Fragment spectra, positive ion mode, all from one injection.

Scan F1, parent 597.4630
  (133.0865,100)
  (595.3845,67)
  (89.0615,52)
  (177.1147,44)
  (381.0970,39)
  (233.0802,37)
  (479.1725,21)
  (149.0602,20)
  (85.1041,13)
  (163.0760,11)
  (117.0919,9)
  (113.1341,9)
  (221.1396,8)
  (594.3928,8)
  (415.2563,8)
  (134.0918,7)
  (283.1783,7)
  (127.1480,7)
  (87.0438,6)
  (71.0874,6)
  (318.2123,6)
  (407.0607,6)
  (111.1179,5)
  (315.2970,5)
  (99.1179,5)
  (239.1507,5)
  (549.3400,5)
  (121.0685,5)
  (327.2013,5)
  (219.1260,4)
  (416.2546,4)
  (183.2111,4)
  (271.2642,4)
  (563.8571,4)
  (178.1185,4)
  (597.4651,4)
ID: Ion formula probably C31H65O10+. This scan alone may not settle the call. RT = 436 s

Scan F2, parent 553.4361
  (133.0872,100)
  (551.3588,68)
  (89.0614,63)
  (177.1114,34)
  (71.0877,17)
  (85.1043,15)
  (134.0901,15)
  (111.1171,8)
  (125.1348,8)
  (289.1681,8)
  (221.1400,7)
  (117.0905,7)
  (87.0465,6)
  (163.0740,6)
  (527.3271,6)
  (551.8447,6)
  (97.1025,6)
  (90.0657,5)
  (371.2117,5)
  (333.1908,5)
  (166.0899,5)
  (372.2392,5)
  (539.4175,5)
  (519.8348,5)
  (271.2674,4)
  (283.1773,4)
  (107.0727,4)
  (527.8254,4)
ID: C29H61O9+; most likely C29H60O9 as [M+H]+. No structure assigned. Likely class: Organooxygen compounds. This scan alone may not settle the call. RT = 438 s.
Possible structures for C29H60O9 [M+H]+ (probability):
  CCCCCCCCCCCCCOCCOCCOCCOCCOCCOCCOCCOCCO 0.19
  something else 0.81

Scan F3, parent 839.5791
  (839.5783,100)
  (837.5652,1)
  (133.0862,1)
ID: Ion formula probably C41H84NaO15+. This scan alone may not settle the call. RT = 440 s

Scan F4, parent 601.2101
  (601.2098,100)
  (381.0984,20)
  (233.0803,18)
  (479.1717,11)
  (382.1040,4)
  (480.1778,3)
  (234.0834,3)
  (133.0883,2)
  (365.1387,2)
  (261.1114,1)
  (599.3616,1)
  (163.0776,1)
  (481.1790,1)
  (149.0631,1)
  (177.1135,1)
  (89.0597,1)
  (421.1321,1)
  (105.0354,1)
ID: Candidate ion formulas, none certain: C22H37N2O17+, score 0.09. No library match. RT = 431 s

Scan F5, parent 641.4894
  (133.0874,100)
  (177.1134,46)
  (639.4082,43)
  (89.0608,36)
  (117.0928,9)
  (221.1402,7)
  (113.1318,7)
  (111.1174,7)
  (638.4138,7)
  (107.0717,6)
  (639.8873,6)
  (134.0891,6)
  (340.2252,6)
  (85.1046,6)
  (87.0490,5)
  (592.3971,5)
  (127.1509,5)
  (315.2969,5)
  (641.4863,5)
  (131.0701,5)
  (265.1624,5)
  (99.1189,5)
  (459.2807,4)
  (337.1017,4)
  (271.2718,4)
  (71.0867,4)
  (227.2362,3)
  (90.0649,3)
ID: C33H69O11+; most likely C33H68O11 as [M+H]+. No structure assigned. Likely class: Organooxygen compounds. This scan alone may not settle the call. RT = 437 s.
Possible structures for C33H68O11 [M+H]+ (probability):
  C13-Alcohol-10-ethoxylate, CCCCCCCCCCCCCOCCOCCOCCOCCOCCOCCOCCOCCOCCOCCO 0.27
  something else 0.73

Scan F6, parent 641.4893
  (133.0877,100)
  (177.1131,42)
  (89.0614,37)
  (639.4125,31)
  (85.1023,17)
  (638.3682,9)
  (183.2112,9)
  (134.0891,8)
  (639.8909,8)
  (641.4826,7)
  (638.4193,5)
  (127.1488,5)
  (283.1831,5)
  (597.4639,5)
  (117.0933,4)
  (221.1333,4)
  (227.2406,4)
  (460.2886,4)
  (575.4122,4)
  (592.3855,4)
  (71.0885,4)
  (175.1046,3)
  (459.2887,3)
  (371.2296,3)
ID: C33H69O11+; most likely C33H68O11 as [M+H]+. No structure assigned. Likely class: Organooxygen compounds. This scan alone may not settle the call. RT = 438 s.
Possible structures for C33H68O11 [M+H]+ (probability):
  C13-Alcohol-10-ethoxylate, CCCCCCCCCCCCCOCCOCCOCCOCCOCCOCCOCCOCCOCCOCCO 0.27
  something else 0.73

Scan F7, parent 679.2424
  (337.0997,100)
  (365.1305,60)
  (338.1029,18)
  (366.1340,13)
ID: Candidate ion formulas, none certain: C29H43O18+, score 0.31; C36H39O13+, score 0.17. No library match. RT = 394 s

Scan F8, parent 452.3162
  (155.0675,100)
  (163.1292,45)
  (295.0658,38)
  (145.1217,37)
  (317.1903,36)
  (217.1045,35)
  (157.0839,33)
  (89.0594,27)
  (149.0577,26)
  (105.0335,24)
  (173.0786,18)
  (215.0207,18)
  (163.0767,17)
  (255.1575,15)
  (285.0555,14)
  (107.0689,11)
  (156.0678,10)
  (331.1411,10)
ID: Fragments with one fitting formula: 107.0689 C4H11O3+, 89.0594 C4H9O2+. Possible markers: 89.0594 (polyethylene glycol unit). No formula scored well. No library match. RT = 399 s

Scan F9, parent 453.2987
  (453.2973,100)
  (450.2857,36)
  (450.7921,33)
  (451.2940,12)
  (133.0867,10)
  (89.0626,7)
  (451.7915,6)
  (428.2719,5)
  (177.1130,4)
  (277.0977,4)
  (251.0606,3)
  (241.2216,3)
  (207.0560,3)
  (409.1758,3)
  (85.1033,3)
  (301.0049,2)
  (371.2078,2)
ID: Ion formula probably C27H42NaO4+. Another ion of the same compound would help confirm this. RT = 430 s

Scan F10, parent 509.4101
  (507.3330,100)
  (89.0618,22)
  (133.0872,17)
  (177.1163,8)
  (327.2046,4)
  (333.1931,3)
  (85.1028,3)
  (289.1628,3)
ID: Ion formula probably C27H57O8+. This scan alone may not settle the call. Some main peaks are unassigned, so the spectrum may be mixed. RT = 436 s

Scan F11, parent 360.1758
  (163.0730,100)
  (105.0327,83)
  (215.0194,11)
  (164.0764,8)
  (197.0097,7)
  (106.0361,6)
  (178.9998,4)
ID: Ion formula C20H26NO5+; adduct and structure open. Some main peaks are unassigned, so the spectrum may be mixed. RT = 401 s

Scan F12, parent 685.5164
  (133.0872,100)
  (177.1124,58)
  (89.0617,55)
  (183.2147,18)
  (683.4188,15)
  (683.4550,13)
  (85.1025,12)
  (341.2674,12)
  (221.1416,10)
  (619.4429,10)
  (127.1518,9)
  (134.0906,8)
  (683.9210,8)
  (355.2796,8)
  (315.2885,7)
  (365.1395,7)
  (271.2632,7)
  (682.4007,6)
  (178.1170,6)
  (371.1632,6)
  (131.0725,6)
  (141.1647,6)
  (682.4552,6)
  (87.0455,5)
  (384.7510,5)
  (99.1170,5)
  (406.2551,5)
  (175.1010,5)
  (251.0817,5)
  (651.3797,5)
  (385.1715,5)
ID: C35H73O12+; most likely C35H72O12 as [M+H]+. No structure assigned. Likely class: Organooxygen compounds. RT = 440 s.
Possible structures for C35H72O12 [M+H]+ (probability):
  CCCCCCCCCCCCCOCCOCCOCCOCCOCCOCCOCCOCCOCCOCCOCCO 0.42
  CC(C)CCCCCCCCCCOCCOCCOCCOCCOCCOCCOCCOCCOCCOCCOCCO 0.05
  something else 0.53

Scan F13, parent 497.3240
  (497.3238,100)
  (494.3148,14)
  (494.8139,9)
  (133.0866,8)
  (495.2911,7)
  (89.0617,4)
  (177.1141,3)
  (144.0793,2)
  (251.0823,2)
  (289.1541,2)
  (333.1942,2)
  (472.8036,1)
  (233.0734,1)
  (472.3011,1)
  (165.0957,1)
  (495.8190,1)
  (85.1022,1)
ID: Fragments with one fitting formula: 89.0617 C4H9O2+, 85.1022 C6H13+. Possible markers: 89.0617 (polyethylene glycol unit). No formula scored well. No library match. RT = 430 s

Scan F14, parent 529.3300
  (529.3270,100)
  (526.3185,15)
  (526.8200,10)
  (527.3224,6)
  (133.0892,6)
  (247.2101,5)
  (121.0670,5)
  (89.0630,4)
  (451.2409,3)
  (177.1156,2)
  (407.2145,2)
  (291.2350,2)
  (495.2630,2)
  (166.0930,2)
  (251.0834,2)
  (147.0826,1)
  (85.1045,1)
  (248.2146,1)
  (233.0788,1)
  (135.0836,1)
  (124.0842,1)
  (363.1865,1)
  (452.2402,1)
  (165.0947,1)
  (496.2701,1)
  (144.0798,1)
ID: Ion formula probably C26H51NaO7P+. Another ion of the same compound would help confirm this. RT = 421 s

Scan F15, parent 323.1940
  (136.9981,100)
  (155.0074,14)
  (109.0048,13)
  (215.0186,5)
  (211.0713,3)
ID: Candidate ion formulas, none certain: C17H27N2O4+, score 0.14. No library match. RT = 386 s

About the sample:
Organism: Homo sapiens
MS platform: maXis
Preparation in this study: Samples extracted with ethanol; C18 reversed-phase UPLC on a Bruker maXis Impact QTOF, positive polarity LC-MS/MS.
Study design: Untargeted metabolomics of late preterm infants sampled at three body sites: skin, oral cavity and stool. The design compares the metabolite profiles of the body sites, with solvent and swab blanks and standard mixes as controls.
Method: C18 RP-UPLC maXis Impact positive mode
Clinical group: healthy late preterm infant
Material: skin swab
